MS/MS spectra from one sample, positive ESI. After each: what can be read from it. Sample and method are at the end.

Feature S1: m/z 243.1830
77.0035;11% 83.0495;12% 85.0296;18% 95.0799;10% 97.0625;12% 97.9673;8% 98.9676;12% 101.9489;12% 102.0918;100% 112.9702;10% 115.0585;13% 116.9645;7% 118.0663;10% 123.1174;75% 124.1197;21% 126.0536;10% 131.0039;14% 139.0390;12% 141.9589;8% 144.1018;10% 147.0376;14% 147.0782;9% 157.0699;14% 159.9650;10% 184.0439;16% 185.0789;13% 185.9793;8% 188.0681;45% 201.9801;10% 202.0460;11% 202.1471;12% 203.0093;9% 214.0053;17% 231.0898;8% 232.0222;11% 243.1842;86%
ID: Fragments with one fitting formula: 144.1018 C7H14NO2+, 102.0918 C5H12NO+. RT 144 s.

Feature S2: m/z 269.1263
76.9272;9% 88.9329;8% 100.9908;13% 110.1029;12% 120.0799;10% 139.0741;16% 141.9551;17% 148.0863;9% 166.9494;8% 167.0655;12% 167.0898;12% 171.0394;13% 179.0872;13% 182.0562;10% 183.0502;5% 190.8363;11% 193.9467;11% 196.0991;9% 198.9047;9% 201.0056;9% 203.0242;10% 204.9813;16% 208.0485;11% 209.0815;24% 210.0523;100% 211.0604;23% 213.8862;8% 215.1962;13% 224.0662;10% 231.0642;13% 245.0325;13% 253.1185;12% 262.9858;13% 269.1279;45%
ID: The ion is C14H18N2NaO2+. This ion alone may not settle the call. RT 145 s.

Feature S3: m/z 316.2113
81.0679;2% 93.0721;2% 102.0926;5% 115.0757;2%(C6H11O2+) 115.9650;2% 116.0368;2% 123.1171;3%(C9H15+ (C7H15NO5 lost)) 125.0969;2%(C8H13O+ (C8H17NO4 lost)) 140.0659;2% 144.0723;3% 159.0664;12% 166.0300;2% 176.0913;12%(C7H14NO4+ (C9H16O lost)) 177.0917;2% 188.0478;2% 200.9852;2% 210.0802;2% 213.1355;2% 214.1138;2% 216.1231;28%(C10H18NO4+ (C6H12O lost)) 217.1241;3% 224.1036;2% 227.8934;2% 237.0732;2% 241.0983;2% 242.1454;2% 253.2022;2% 254.0776;2% 255.1170;2% 268.0902;2% 270.0656;2% 282.0368;2% 282.1095;2% 295.1255;2% 299.1438;3% 316.2136;100%(C16H30NO5+ precursor)
ID: Ion C16H30NO5+, likely [M+H]+ of C16H29NO5; structure open. A better scan would help confirm this. RT 146 s.
Possible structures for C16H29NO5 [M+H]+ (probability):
  COC(=O)CCC(=O)OCCN1C(C)(C)CC(O)CC1(C)C, p=0.39
  C=C(CC(=O)OC)OOCCN1C(C)(C)CC(O)CC1(C)C, p=0.10
  none of these, p=0.51

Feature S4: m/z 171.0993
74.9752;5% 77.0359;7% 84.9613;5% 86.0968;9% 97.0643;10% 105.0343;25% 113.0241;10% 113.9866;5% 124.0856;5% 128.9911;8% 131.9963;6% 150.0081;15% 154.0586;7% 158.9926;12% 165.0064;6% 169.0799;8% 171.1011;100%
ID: Fragments with one fitting formula: 97.0643 C6H9O+. RT 147 s.

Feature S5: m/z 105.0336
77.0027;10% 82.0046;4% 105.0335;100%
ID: The ion is C7H5O+. A better scan would help confirm this. RT 148 s.

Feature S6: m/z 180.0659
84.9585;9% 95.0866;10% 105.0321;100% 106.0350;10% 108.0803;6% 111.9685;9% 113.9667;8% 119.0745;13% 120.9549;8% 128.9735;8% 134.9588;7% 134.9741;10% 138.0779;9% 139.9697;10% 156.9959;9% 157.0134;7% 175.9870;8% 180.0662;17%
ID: The ion is C9H10NO3+. A better scan would help confirm this. RT 149 s.

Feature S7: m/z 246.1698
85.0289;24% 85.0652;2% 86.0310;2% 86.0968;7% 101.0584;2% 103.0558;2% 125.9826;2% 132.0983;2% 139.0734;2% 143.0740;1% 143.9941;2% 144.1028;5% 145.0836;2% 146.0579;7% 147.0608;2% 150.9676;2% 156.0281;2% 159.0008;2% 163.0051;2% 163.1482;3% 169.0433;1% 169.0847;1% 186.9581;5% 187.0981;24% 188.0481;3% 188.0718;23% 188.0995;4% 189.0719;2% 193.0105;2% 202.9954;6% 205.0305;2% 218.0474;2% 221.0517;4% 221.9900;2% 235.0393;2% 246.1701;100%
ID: Tentative composition C12H24NO4+. RT 151 s.

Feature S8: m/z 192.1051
82.0701;4% 84.9581;9% 85.9647;5% 98.9761;11% 132.9555;5% 133.9736;4% 135.0468;4%(C5H11O2S+ (C3H7N lost)) 140.8494;6% 145.1052;9% 150.0176;8% 151.1554;5% 155.0257;6% 155.0630;6% 159.0580;6% 164.9791;5% 167.9729;6% 175.0780;100%(C8H15O2S+ (NH3 lost)) 176.0806;4% 176.9417;5% 192.1028;13%
ID: The ion is C8H18NO2S+. A better scan would help confirm this. RT 152 s.

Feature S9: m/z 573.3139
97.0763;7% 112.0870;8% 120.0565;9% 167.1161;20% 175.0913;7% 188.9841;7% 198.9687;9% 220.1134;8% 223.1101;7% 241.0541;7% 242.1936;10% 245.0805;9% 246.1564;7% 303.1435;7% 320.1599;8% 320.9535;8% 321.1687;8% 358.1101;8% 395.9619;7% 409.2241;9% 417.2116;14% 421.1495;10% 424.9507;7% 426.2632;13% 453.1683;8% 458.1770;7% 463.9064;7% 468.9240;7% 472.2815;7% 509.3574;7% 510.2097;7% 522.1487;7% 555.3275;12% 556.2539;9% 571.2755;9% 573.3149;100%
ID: Tentative composition C27H41N8O6+. A better scan would help confirm this. RT 155 s.

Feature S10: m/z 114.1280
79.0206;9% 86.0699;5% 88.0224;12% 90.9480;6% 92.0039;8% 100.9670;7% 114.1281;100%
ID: Tentative composition C7H16N+. A better scan would help confirm this. RT 158 s.

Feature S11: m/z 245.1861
86.0961;100%(C5H12N+ (C7H13NO3 lost)) 87.1011;6% 132.1023;8%(C6H14NO2+ (C6H11NO lost)) 245.1852;54%(C12H25N2O3+ precursor)
ID: Ion C12H25N2O3+, likely [M+H]+ of C12H24N2O3; structure open. Class: Carboxylic acids and derivatives. A better scan would help confirm this. RT 162 s.
Possible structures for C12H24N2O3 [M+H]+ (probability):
  Leucylleucine, CC(C)CC(N)C(=O)NC(CC(C)C)C(=O)O, p=0.09
  H-Leu-Ile-OH, CCC(C)C(NC(=O)C(N)CC(C)C)C(=O)O, p=0.08
  H-Ile-Leu-OH, CCC(C)C(N)C(=O)NC(CC(C)C)C(=O)O, p=0.03
  none of these, p=0.80

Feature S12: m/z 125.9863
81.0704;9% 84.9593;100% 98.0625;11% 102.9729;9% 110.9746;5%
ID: Reads as inorganic or metal-containing ion. RT 166 s.

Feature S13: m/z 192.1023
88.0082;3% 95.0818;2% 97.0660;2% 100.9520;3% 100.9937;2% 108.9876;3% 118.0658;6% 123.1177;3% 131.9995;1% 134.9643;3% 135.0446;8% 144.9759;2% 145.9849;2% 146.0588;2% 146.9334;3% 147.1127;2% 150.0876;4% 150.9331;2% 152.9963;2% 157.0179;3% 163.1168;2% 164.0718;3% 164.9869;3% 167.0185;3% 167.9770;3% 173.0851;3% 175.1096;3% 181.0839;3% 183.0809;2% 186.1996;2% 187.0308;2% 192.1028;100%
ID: Tentative composition C11H14NO2+. A better scan would help confirm this. RT 167 s.

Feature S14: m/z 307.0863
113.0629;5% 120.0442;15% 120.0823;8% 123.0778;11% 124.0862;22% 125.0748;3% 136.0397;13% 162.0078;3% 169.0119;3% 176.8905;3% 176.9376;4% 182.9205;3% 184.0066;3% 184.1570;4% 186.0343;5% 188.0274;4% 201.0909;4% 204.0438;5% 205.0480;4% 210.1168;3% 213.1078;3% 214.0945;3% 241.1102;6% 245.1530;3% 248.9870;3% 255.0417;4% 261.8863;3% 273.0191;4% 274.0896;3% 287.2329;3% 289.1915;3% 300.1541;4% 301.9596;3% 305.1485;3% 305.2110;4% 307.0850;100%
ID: Ion C13H15N4O3S+, likely [M+H]+ of C13H14N4O3S; structure open. RT 169 s.

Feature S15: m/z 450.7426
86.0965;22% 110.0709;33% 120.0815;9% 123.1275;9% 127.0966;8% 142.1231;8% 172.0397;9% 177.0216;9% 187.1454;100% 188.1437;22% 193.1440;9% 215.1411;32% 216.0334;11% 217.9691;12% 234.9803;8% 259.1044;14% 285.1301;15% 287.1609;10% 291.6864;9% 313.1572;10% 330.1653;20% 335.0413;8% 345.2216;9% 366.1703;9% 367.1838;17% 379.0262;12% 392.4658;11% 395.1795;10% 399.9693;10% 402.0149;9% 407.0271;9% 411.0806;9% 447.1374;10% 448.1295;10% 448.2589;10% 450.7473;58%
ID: Fragments with one fitting formula: 142.1231 C8H16NO+, 110.0709 C5H8N3+, 86.0965 C5H12N+. RT 173 s.

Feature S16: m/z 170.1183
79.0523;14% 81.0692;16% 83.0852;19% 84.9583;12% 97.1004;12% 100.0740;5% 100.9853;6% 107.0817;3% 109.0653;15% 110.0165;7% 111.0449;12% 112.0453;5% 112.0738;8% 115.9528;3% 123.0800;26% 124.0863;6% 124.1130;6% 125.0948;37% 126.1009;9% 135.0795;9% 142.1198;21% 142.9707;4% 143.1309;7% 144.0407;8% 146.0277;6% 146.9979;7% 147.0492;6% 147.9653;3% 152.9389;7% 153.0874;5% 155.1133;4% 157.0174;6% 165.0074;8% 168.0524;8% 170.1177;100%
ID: Mass differences fit CH2O2 to 124.1130, C3H9N to 111.0449. Fragments with one fitting formula: 123.0800 C8H11O+, 109.0653 C7H9O+, 83.0852 C6H11+. RT 177 s.

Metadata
Species: Homo sapiens
Mass spectrometer: maXis 4G
Study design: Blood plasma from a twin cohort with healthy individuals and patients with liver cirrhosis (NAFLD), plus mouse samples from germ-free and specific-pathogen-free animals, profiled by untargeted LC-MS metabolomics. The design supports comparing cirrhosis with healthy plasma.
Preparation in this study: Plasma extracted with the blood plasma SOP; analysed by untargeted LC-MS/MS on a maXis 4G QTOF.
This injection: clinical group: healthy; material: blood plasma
Dataset: Nobel twin study blood plasma
